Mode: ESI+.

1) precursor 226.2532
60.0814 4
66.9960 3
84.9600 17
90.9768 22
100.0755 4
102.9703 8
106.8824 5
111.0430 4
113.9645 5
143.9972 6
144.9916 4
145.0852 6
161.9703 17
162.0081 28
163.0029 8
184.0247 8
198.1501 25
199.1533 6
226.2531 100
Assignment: Low-mass fragments fit 60.0814 C3H10N+. It comes off at 2.7 min.

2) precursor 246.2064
56.0502 10 C3H6N+ (C10H22O3 lost)
84.9600 4
104.0707 100 C4H10NO2+ (C9H18O lost)
109.1014 4 C8H13+ (C5H15NO3 lost)
124.0869 35
127.1124 3
197.1179 5
240.9103 8
246.2070 26 C13H28NO3+ (precursor)
Assignment: Ion C13H28NO3+, likely [M+H]+ of C13H27NO3; structure open. Estimated probability 0.85. It comes off at 2.8 min.

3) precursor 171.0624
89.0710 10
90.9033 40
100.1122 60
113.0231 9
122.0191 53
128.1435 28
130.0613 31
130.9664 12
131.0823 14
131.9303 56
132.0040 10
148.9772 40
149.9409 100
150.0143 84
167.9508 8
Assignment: Low-mass fragments fit 113.0231 C5H5O3+, 89.0710 C3H9N2O+. It comes off at 3.8 min.

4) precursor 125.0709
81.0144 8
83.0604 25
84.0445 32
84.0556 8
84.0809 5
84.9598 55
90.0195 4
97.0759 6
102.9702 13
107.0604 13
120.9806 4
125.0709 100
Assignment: The ion is C6H9N2O+. It comes off at 4.1 min.

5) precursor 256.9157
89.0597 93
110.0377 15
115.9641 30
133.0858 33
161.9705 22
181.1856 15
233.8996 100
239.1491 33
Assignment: Unassigned. It comes off at 6.5 min.

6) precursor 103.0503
56.0498 3
58.0657 3
59.0609 9 C2H7N2+ (CO2 lost)
60.0449 100 C2H6NO+ (HNCO lost)
61.0401 43
62.9295 6
Assignment: Likely Acetylurea, CC(=O)NC(N)=O (C3H6N2O2, [M+H]+). Estimated probability 0.80. It comes off at 7.5 min.
Candidates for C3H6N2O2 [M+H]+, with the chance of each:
  Acetylurea, CC(=O)NC(N)=O, p=0.80
  other, p=0.20

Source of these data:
Source given for the study: environmental samples
Mass spectrometer: Q Exactive
Preparation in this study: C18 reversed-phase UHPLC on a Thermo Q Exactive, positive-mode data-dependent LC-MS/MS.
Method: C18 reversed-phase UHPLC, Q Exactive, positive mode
Data set: EMP 500 Metabolomics
Repository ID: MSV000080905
